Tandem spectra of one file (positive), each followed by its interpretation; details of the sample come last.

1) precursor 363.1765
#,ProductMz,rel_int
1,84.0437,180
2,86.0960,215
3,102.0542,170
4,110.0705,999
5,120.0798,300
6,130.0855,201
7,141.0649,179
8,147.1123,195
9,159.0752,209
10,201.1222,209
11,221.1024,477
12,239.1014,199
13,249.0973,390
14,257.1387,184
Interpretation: Likely Thyrotropin releasing hormone, NC(=O)C1CCCN1C(=O)C(Cc1cnc[nH]1)NC(=O)C1CCC(=O)N1 or a close isomer (C16H22N6O4, [M+H]+). Likely class: Polypeptides. Eluted at 146 s.
Fragment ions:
- 84.0437 C4H6NO+
- 86.0960 C5H12N+
- 102.0542 C4H8NO2+
- 110.0705 C5H8N3+
- 130.0855 C6H12NO2+
- 141.0649 C6H9N2O2+
- 147.1123 C6H15N2O2+
- 159.0752 C6H11N2O3+
- 201.1222 C9H17N2O3+
- 221.1024 C10H13N4O2+
- 239.1014 C11H15N2O4+
- 249.0973 C11H13N4O3+
- 257.1387 C14H17N4O+
Structure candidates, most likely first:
- 75% Thyrotropin releasing hormone, NC(=O)C1CCCN1C(=O)C(Cc1cnc[nH]1)NC(=O)C1CCC(=O)N1 as [M+H]+
- 3% NC(=O)CCC(N)C(=O)NC(Cc1cnc[nH]1)C(=O)N1CCCC1C(=O)O as [M+H-H2O]+
- 22% not listed

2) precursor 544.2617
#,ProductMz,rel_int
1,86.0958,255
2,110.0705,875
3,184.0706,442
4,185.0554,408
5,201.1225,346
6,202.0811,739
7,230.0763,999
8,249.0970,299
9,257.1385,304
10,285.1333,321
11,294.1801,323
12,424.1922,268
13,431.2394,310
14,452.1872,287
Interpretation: Fragments with one fitting formula: 86.0958 C5H12N+. Eluted at 147 s.

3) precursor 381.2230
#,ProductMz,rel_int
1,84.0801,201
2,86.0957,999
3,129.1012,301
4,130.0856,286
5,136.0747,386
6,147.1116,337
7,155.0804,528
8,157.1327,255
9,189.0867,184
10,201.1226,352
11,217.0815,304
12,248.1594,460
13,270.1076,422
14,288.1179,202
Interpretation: Fragments with one fitting formula: 86.0957 C5H12N+, 84.0801 C5H10N+. Commonly read as 86.0957 (leucine or isoleucine immonium), 84.0801 (lysine or pipecolate immonium), though other structures fit. Eluted at 151 s.

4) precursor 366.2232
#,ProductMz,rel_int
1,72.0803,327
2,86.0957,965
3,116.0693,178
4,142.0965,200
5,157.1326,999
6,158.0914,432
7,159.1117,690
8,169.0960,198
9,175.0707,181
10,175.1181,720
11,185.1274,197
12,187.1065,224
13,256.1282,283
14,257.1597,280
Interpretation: Fragments with one fitting formula: 116.0693 C5H10NO2+, 86.0957 C5H12N+, 72.0803 C4H10N+. Commonly read as 86.0957 (leucine or isoleucine immonium), though other structures fit. Eluted at 153 s.

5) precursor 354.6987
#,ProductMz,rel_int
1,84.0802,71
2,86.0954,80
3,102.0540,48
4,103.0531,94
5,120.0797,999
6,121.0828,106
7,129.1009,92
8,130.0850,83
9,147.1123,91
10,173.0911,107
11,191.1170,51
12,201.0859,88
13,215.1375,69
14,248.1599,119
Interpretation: Fragments with one fitting formula: 103.0531 C8H7+, 86.0954 C5H12N+, 84.0802 C5H10N+. Eluted at 155 s.

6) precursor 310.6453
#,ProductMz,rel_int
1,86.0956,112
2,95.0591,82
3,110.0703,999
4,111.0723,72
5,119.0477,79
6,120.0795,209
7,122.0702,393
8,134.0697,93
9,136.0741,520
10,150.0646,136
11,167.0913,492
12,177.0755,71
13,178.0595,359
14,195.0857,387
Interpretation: Fragments with one fitting formula: 95.0591 C5H7N2+, 86.0956 C5H12N+. Eluted at 167 s.

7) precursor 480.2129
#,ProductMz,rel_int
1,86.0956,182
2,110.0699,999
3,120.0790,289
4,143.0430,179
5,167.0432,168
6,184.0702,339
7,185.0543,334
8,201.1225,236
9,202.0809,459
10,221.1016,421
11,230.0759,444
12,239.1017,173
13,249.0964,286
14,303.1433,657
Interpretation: Fragments with one fitting formula: 143.0430 C5H7N2O3+, 110.0699 C5H8N3+, 86.0956 C5H12N+. Commonly read as 110.0699 (histidine immonium), 86.0956 (leucine or isoleucine immonium), though other structures fit. Eluted at 167 s.

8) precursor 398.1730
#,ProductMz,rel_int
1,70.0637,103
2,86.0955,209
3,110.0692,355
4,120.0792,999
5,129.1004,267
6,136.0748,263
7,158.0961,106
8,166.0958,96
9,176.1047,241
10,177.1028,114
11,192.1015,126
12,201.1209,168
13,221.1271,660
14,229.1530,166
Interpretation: [M+H]+ of C18H27N3O5S; a weak lead is Thr-Phe-Met, CSCCC(NC(=O)C(Cc1ccccc1)NC(=O)C(N)C(C)O)C(=O)O or something close to it. Eluted at 171 s.
Fragment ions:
- 70.0637 C4H8N+
- 86.0955 C5H12N+
- 129.1004 C6H13N2O+
- 136.0748 C8H10NO+
- 158.0961 C11H12N+
- 166.0958 C8H12N3O+
- 176.1047 C11H14NO+
- 192.1015 C11H14NO2+
- 201.1209 C9H17N2O3+
- 221.1271 C12H17N2O2+
- 229.1530 C11H21N2O3+
Structure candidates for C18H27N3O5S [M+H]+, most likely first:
- 62% Thr-Phe-Met, CSCCC(NC(=O)C(Cc1ccccc1)NC(=O)C(N)C(C)O)C(=O)O
- 38% not listed

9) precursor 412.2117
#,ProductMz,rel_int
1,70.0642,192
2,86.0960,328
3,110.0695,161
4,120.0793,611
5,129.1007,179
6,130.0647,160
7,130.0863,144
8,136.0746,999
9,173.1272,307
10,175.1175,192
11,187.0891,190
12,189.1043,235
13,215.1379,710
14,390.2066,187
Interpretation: Fragments with one fitting formula: 130.0863 C6H12NO2+, 130.0647 C9H8N+, 86.0960 C5H12N+, 70.0642 C4H8N+. Commonly read as 130.0647 (indole methylene), 70.0642 (proline immonium), though other structures fit. Eluted at 176 s.

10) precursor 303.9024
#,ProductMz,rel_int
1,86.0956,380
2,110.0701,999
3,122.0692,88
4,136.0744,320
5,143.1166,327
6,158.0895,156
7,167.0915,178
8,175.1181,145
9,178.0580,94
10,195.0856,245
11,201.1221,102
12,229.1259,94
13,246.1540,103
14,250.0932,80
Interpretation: Fragments with one fitting formula: 86.0956 C5H12N+. Commonly read as 86.0956 (leucine or isoleucine immonium), though other structures fit. Eluted at 177 s.

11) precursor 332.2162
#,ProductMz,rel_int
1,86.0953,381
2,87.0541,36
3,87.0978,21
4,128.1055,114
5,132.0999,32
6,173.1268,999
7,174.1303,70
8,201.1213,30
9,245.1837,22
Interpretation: [M+H]+ of C15H29N3O5; a weak lead is Ser-Ile-Leu, CCC(C)C(NC(=O)C(N)CO)C(=O)NC(CC(C)C)C(=O)O or something close to it. Likely class: Carboxylic acids and derivatives. Eluted at 180 s.
Fragment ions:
- 86.0953 C5H12N+
- 128.1055 C7H14NO+
- 173.1268 C8H17N2O2+
Structure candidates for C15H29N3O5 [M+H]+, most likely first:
- 16% Ser-Ile-Ile, CCC(C)C(NC(=O)C(NC(=O)C(N)CO)C(C)CC)C(=O)O
- 10% Ser-Ile-Leu, CCC(C)C(NC(=O)C(N)CO)C(=O)NC(CC(C)C)C(=O)O
- 4% Ser-Leu-Leu, CC(C)CC(NC(=O)C(CC(C)C)NC(=O)C(N)CO)C(=O)O
- 4% Ser-Leu-Ile, CCC(C)C(NC(=O)C(CC(C)C)NC(=O)C(N)CO)C(=O)O
- 66% not listed

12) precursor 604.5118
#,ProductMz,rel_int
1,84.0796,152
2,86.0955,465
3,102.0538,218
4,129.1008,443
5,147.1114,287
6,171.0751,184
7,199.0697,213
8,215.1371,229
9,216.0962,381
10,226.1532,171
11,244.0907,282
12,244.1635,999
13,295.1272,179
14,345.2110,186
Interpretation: Fragments with one fitting formula: 147.1114 C6H15N2O2+, 102.0538 C4H8NO2+, 86.0955 C5H12N+, 84.0796 C5H10N+. Commonly read as 86.0955 (leucine or isoleucine immonium), 84.0796 (lysine or pipecolate immonium), though other structures fit. Eluted at 181 s.

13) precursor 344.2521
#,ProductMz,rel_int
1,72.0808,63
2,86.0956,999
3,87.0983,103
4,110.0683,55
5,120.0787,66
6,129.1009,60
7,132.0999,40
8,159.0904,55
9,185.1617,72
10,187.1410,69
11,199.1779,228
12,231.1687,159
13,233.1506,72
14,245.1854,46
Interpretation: [M+H]+ of C17H33N3O4; a weak lead is Leu-Ile-Val, CCC(C)C(NC(=O)C(N)CC(C)C)C(=O)NC(C(=O)O)C(C)C or something close to it. Eluted at 184 s.
Fragment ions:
- 72.0808 C4H10N+
- 86.0956 C5H12N+
- 129.1009 C6H13N2O+
- 159.0904 C10H11N2+
- 199.1779 C11H23N2O+
- 231.1687 C11H23N2O3+
- 233.1506 C15H21O2+
- 245.1854 C12H25N2O3+ (loss of C5H9NO)

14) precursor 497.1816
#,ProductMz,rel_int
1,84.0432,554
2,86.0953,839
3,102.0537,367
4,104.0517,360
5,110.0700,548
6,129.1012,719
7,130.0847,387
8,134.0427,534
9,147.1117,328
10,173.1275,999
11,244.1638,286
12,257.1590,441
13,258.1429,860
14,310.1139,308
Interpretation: Fragments with one fitting formula: 110.0700 C5H8N3+, 102.0537 C4H8NO2+, 86.0953 C5H12N+, 84.0432 C4H6NO+. Commonly read as 110.0700 (histidine immonium), 86.0953 (leucine or isoleucine immonium), 84.0432 (glutamate or glutamine fragment), though other structures fit. Eluted at 187 s.

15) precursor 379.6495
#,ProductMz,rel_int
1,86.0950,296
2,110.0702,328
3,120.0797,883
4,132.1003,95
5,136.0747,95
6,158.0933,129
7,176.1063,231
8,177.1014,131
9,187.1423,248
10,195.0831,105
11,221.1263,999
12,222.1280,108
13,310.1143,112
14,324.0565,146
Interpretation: Fragments with one fitting formula: 86.0950 C5H12N+. Commonly read as 86.0950 (leucine or isoleucine immonium), though other structures fit. Eluted at 187 s.

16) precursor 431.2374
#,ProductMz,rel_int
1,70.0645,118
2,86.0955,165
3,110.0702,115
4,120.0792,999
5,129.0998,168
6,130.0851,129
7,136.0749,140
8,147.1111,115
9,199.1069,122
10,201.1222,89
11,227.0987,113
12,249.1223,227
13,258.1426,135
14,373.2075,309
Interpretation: Fragments with one fitting formula: 147.1111 C6H15N2O2+, 86.0955 C5H12N+, 70.0645 C4H8N+. Commonly read as 86.0955 (leucine or isoleucine immonium), though other structures fit. Ranked ion formulas (unconfirmed): C19H32N6NaO4+ 0.21. Eluted at 189 s.

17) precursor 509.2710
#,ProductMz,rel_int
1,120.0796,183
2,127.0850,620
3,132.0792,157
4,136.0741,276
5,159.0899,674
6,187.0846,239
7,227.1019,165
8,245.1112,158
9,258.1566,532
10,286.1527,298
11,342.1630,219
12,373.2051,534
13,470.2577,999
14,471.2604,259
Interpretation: Fragments with one fitting formula: 159.0899 C10H11N2+, 132.0792 C9H10N+. Commonly read as 159.0899 (tryptophan immonium), though other structures fit. Eluted at 190 s.

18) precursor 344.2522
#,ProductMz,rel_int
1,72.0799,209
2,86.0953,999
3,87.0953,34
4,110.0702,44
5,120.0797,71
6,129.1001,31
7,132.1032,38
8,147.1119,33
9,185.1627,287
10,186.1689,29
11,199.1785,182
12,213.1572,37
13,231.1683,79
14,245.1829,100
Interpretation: [M+H]+ of C17H33N3O4; a weak lead is Leu-Ile-Val, CCC(C)C(NC(=O)C(N)CC(C)C)C(=O)NC(C(=O)O)C(C)C or something close to it. Eluted at 191 s.
Fragment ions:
- 72.0799 C4H10N+
- 86.0953 C5H12N+
- 110.0702 C5H8N3+
- 185.1627 C10H21N2O+
- 199.1785 C11H23N2O+
- 231.1683 C11H23N2O3+
- 245.1829 C12H25N2O3+ (loss of C5H9NO)

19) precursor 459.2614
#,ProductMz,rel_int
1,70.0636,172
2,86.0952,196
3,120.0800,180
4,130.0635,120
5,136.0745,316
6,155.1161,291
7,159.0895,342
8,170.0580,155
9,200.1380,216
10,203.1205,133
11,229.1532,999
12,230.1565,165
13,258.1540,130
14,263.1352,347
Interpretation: Ion C21H39N4O5S+, likely [M+H]+ of C21H38N4O5S; structure open. Eluted at 192 s.
Fragment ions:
- 70.0636 C4H8N+
- 86.0952 C5H12N+
- 130.0635 C9H8N+
- 136.0745 C8H10NO+
- 155.1161 C8H15N2O+
- 159.0895 C10H11N2+
- 200.1380 C9H18N3O2+
- 203.1205 C9H19N2OS+
- 229.1532 C11H21N2O3+
- 263.1352 C14H19N2O3+

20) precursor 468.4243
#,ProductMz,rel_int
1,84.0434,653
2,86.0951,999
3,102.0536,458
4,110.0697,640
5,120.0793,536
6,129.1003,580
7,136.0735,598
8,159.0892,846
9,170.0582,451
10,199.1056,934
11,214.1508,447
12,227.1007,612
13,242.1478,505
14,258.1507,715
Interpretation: Fragments with one fitting formula: 102.0536 C4H8NO2+, 86.0951 C5H12N+, 84.0434 C4H6NO+. Commonly read as 86.0951 (leucine or isoleucine immonium), 84.0434 (glutamate or glutamine fragment), though other structures fit. Eluted at 195 s.

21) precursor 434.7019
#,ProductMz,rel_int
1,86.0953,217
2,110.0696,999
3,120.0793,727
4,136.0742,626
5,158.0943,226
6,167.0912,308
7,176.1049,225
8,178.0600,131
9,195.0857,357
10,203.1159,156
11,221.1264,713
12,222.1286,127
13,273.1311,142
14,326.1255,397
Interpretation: Fragments with one fitting formula: 86.0953 C5H12N+. Commonly read as 86.0953 (leucine or isoleucine immonium), though other structures fit. Eluted at 206 s.

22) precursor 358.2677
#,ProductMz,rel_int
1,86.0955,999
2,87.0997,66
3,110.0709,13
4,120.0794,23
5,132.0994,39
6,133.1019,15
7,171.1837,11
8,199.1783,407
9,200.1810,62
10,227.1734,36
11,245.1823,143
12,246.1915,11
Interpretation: Ion C18H36N3O4+, likely [M+H]+ of C18H35N3O4; structure open. Eluted at 212 s.
Fragment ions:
- 86.0955 C5H12N+
- 199.1783 C11H23N2O+
Structure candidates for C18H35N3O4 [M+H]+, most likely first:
- 15% Leu-leu-leu, CC(C)CC(N)C(=O)NC(CC(C)C)C(=O)NC(CC(C)C)C(=O)O
- 4% Ile-Ile-Ile, CCC(C)C(N)C(=O)NC(C(=O)NC(C(=O)O)C(C)CC)C(C)CC
- 81% not listed

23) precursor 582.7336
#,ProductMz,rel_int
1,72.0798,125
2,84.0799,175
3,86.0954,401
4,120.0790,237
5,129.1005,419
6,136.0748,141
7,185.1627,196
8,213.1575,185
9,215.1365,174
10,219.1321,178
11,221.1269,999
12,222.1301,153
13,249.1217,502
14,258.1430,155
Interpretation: Fragments with one fitting formula: 86.0954 C5H12N+, 84.0799 C5H10N+, 72.0798 C4H10N+. Commonly read as 86.0954 (leucine or isoleucine immonium), 84.0799 (lysine or pipecolate immonium), though other structures fit. Eluted at 213 s.

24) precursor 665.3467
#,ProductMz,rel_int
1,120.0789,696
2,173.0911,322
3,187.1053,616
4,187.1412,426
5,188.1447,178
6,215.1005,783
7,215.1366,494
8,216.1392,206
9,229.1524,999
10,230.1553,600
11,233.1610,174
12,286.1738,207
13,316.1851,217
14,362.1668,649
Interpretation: Tentative composition C31H49N6O10+. Eluted at 215 s.
Fragment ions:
- 173.0911 C7H13N2O3+
- 215.1005 C9H15N2O4+
- 215.1366 C10H19N2O3+
- 229.1524 C11H21N2O3+
- 286.1738 C13H24N3O4+
- 316.1851 C14H26N3O5+
Structure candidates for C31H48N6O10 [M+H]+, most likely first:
- 7% CC(C)CC(NC(=O)C(Cc1ccccc1)NC(=O)C(C)NC(=O)C(NC(=O)C(N)C(C)C)C(C)O)C(=O)NC(CC(=O)O)C(=O)O
- 4% CCC(C)C(NC(=O)C(N)C(C)O)C(=O)NC(CC(=O)O)C(=O)NC(C(=O)NC(C)C(=O)NC(Cc1ccccc1)C(=O)O)C(C)C (in silico)
- 89% not listed

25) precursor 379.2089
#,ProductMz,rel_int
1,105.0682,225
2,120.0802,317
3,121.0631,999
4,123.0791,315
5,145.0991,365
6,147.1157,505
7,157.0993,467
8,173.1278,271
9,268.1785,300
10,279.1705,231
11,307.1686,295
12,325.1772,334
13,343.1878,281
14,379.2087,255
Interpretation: Losses from the precursor: 2 H2O to 343.1878, 3 H2O to 325.1772. Fragments with one fitting formula: 157.0993 C12H13+, 147.1157 C11H15+. Eluted at 217 s.

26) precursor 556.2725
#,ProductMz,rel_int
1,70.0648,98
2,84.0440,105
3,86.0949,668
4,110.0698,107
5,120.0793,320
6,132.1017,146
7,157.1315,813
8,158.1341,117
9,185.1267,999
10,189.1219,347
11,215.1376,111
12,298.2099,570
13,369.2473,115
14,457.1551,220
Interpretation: Fragments with one fitting formula: 132.1017 C6H14NO2+, 110.0698 C5H8N3+, 86.0949 C5H12N+, 84.0440 C4H6NO+, 70.0648 C4H8N+. Commonly read as 86.0949 (leucine or isoleucine immonium), though other structures fit. Eluted at 222 s.

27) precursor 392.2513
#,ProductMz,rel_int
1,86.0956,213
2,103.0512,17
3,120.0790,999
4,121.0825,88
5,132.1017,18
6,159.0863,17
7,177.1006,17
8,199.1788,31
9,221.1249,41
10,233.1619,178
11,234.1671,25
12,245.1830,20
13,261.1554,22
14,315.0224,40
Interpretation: [M+H]+ of C21H33N3O4; a weak lead is Phe-Leu-Ile, CCC(C)C(NC(=O)C(CC(C)C)NC(=O)C(N)Cc1ccccc1)C(=O)O or something close to it. Likely class: Polypeptides. Eluted at 226 s.
Fragment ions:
- 86.0956 C5H12N+
- 233.1619 C14H21N2O+

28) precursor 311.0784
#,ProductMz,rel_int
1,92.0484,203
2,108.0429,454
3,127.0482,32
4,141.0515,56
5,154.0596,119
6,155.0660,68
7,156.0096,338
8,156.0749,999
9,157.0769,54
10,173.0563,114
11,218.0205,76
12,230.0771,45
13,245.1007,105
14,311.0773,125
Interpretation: Likely Sulfadimethoxine, COc1cc(NS(=O)(=O)c2ccc(N)cc2)nc(OC)n1 (C12H14N4O4S, [M+H]+). Likely class: Benzene and substituted derivatives. Eluted at 230 s.
Fragment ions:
- 92.0484 C6H6N+
- 108.0429 C6H6NO+
- 154.0596 C6H8N3O2+
- 156.0096 C6H6NO2S+
- 156.0749 C6H10N3O2+
- 173.0563 C9H7N3O+•
- 218.0205 C6H8N3O4S+ (loss of C6H7N)
- 245.1007 C12H13N4O2+ (loss of H2O2S)
- 311.0773 C12H15N4O4S+ precursor
Structure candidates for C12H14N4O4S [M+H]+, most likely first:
- 79% Sulfadimethoxine, COc1cc(NS(=O)(=O)c2ccc(N)cc2)nc(OC)n1
- 9% sulphamoprine, COc1cc(OC)nc(NS(=O)(=O)c2ccc(N)cc2)n1
- 5% Sulfadoxine, COc1ncnc(NS(=O)(=O)c2ccc(N)cc2)c1OC
- 7% not listed

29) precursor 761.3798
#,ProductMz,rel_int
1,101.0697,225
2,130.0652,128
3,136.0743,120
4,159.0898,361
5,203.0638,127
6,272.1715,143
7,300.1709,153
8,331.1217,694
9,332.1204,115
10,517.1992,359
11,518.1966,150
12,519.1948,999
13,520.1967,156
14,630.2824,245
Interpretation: Fragments with one fitting formula: 130.0652 C9H8N+, 101.0697 C4H9N2O+. Eluted at 234 s.

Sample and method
Organism or sample type: Mus musculus
Acquired on: maXis
Treatment: Salmonella infection
Health: unhealthy (Salmonella infected)
Material: feces
Sex: female
Method: C18 reverse phase, positive ESI, Bruker maXis Impact
Extract: 50% methanol
Time: day 15
Title: SEED - Mouse Fecal Samples
